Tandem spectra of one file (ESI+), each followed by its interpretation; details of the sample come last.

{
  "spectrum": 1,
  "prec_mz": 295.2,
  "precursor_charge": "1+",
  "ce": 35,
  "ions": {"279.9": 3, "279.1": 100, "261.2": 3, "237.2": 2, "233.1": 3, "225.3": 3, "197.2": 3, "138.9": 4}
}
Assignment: Best ion formula, uncertain: C18H31O3+. The call may need more than this one scan. RT = 71.5 min

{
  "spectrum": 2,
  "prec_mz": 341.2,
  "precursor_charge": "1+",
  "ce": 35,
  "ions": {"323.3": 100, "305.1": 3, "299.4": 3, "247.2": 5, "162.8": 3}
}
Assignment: Best ion formula, uncertain: C23H33O2+. The call may need more than this one scan. RT = 76.0 min

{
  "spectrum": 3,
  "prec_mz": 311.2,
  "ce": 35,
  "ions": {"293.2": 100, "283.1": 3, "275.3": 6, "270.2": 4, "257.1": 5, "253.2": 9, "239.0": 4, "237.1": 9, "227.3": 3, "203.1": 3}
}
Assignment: Best ion formula, uncertain: C18H31O4+. The call may need more than this one scan. RT = 78.0 min

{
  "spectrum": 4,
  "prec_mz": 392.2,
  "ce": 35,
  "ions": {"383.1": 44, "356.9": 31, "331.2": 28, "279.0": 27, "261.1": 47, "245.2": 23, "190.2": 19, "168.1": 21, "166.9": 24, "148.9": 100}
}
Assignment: Best ion formula, uncertain: C18H34NO8+. The call may need more than this one scan. The spectrum may be mixed. RT = 62.2 min

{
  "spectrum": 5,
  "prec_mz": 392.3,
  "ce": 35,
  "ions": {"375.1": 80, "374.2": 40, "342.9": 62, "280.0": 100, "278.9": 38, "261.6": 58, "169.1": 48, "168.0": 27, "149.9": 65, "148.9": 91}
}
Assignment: Best ion formula, uncertain: C19H38NO7+. The call may need more than this one scan. The spectrum may be mixed. RT = 63.1 min

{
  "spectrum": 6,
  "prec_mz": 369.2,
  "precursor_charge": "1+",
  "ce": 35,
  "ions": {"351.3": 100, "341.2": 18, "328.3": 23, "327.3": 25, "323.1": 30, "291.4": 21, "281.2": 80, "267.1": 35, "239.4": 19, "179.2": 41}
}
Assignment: Best ion formula, uncertain: C20H33O6+. The call may need more than this one scan. RT = 76.6 min

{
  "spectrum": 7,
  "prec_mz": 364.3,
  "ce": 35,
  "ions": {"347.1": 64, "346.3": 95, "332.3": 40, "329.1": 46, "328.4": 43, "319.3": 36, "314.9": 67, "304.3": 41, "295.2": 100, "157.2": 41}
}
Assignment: Best ion formula, uncertain: C18H38NO6+. The call may need more than this one scan. RT = 64.4 min

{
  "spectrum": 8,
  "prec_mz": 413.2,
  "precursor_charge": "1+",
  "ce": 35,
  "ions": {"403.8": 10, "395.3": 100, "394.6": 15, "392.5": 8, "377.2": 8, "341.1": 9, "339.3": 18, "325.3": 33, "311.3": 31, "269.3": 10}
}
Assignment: Best ion formula, uncertain: C18H38O8P+. The call may need more than this one scan. RT = 68.1 min

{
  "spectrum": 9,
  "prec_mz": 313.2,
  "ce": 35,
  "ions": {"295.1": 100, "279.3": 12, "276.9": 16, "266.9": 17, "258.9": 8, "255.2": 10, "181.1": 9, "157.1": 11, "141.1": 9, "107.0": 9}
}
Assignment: Best ion formula, uncertain: C18H33O4+. The call may need more than this one scan. RT = 71.7 min

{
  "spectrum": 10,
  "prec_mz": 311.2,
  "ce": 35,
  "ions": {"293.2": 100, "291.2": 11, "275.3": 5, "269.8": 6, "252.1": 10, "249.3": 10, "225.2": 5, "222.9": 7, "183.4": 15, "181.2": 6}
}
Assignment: Best ion formula, uncertain: C18H31O4+. The call may need more than this one scan. RT = 61.8 min

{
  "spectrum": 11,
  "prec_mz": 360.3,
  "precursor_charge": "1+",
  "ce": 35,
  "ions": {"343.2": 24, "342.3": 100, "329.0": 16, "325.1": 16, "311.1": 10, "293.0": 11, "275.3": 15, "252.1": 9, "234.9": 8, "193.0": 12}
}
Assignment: Best ion formula, uncertain: C19H38NO5+. The call may need more than this one scan. The spectrum may be mixed. RT = 76.7 min

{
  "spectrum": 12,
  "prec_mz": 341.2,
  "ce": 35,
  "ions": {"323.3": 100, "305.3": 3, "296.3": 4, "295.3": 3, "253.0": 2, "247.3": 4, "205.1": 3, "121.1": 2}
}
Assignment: Best ion formula, uncertain: C23H33O2+. The call may need more than this one scan. RT = 75.6 min

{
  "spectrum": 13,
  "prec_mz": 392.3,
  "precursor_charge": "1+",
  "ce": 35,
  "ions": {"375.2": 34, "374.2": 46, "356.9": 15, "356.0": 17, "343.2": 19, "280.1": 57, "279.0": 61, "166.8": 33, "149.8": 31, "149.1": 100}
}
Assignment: Best ion formula, uncertain: C22H38N3O3+. The call may need more than this one scan. The spectrum may be mixed. RT = 70.3 min

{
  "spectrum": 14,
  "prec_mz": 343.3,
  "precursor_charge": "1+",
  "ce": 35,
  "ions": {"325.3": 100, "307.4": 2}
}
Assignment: Best ion formula, uncertain: C20H39O2S+. The call may need more than this one scan. RT = 75.1 min

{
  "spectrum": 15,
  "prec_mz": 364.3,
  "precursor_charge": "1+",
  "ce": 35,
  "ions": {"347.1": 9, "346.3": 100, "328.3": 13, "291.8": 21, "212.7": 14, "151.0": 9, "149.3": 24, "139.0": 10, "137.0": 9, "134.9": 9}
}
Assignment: Best ion formula, uncertain: C18H38NO6+. The call may need more than this one scan. RT = 76.8 min

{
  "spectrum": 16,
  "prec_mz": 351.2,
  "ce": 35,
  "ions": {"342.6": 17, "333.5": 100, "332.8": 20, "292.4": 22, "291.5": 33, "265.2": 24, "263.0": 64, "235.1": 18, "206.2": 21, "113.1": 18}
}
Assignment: Best ion formula, uncertain: C18H32NaO5+. The call may need more than this one scan. RT = 75.9 min

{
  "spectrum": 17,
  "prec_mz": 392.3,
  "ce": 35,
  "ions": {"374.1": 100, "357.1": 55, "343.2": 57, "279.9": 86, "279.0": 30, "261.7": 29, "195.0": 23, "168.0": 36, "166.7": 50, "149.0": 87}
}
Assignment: Best ion formula, uncertain: C19H38NO7+. The call may need more than this one scan. The spectrum may be mixed. RT = 64.0 min

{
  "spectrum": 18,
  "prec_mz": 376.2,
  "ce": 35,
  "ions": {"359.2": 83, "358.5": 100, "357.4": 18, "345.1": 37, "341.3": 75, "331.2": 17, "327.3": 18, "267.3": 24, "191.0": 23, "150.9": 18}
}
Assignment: Best ion formula, uncertain: C18H34NO7+. The call may need more than this one scan. RT = 60.8 min

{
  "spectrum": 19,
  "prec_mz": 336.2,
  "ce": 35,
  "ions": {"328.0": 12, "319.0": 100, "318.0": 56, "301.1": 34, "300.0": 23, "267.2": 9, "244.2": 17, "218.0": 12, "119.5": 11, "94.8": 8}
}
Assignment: Best ion formula, uncertain: C15H30NO7+. The call may need more than this one scan. The spectrum may be mixed. RT = 65.6 min

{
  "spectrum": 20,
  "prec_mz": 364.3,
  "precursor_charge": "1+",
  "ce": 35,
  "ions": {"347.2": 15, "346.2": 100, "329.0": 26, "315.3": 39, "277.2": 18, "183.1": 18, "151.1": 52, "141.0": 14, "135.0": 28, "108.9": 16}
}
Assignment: Best ion formula, uncertain: C18H38NO6+. The call may need more than this one scan. RT = 77.9 min

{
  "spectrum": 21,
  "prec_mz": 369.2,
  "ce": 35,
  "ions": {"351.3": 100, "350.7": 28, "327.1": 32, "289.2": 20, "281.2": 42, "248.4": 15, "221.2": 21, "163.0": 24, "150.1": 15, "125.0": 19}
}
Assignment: Best ion formula, uncertain: C18H34NaO6+. The call may need more than this one scan. RT = 72.8 min

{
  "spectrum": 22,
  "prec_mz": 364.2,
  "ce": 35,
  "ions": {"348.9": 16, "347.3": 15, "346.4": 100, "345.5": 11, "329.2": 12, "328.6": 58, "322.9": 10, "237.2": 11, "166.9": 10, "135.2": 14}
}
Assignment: Best ion formula, uncertain: C17H34NO7+. The call may need more than this one scan. The spectrum may be mixed. RT = 65.5 min

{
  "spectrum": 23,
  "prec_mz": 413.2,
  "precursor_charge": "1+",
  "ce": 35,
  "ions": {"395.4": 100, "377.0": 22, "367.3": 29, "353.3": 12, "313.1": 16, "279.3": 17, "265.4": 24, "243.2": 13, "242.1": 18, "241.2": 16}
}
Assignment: Best ion formula, uncertain: C25H33O5+. The call may need more than this one scan. RT = 76.6 min

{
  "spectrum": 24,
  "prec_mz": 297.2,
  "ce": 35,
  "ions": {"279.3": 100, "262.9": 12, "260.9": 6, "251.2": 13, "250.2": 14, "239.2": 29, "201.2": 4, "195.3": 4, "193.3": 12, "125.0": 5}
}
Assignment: Best ion formula, uncertain: C18H33O3+. The call may need more than this one scan. RT = 66.9 min

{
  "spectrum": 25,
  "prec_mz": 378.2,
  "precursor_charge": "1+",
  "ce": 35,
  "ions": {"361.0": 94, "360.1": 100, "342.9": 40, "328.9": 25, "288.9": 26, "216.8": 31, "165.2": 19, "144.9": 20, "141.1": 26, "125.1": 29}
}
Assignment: Best ion formula, uncertain: C18H36NO7+. The call may need more than this one scan. RT = 70.3 min

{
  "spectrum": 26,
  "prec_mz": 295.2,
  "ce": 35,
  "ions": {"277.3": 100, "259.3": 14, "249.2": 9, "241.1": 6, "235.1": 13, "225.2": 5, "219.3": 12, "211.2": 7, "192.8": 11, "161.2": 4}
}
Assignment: Best ion formula, uncertain: C18H31O3+. The call may need more than this one scan. RT = 75.4 min

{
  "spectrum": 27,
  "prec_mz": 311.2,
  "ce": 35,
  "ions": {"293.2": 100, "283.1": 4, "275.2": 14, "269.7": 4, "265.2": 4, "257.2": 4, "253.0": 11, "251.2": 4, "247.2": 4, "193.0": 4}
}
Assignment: Best ion formula, uncertain: C18H31O4+. The call may need more than this one scan. RT = 64.7 min

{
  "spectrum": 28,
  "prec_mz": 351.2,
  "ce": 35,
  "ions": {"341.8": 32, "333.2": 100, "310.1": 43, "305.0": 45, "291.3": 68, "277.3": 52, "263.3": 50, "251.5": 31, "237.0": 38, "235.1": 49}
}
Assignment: Best ion formula, uncertain: C18H32NaO5+. The call may need more than this one scan. RT = 79.1 min

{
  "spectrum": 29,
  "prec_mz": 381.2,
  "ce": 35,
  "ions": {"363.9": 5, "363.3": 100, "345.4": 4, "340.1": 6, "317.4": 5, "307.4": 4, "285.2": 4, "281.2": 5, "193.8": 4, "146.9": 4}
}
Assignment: Best ion formula, uncertain: C25H33O3+. The call may need more than this one scan. RT = 75.7 min

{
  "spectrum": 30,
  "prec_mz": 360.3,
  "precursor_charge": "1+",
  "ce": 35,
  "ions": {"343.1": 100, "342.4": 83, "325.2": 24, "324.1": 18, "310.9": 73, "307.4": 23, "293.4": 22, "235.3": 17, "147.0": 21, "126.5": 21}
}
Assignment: Best ion formula, uncertain: C19H38NO5+. The call may need more than this one scan. RT = 76.3 min

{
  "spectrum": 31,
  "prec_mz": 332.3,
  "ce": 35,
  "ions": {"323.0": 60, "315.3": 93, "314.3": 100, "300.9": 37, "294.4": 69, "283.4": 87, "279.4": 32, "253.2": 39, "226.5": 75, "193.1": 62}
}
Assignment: Best ion formula, uncertain: C18H38NO4+. The call may need more than this one scan. RT = 78.8 min

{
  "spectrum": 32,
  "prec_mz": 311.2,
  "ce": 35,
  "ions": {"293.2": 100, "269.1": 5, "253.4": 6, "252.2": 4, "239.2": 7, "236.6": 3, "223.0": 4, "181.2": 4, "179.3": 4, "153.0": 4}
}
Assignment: Best ion formula, uncertain: C18H31O4+. The call may need more than this one scan. RT = 73.5 min

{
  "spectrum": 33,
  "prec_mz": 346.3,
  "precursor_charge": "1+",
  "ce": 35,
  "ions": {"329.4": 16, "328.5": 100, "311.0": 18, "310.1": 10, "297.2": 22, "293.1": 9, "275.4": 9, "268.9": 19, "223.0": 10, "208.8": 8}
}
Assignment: Best ion formula, uncertain: C18H36NO5+. The call may need more than this one scan. RT = 63.3 min

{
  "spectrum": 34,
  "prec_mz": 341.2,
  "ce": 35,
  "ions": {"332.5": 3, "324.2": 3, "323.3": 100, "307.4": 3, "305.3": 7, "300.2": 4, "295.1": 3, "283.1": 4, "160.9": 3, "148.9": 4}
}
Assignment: Best ion formula, uncertain: C23H33O2+. The call may need more than this one scan. RT = 61.5 min

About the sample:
Acquired on: LTQ-FT (Thermo Fisher Scientific)
Sample metadata: blank or medium control
Study: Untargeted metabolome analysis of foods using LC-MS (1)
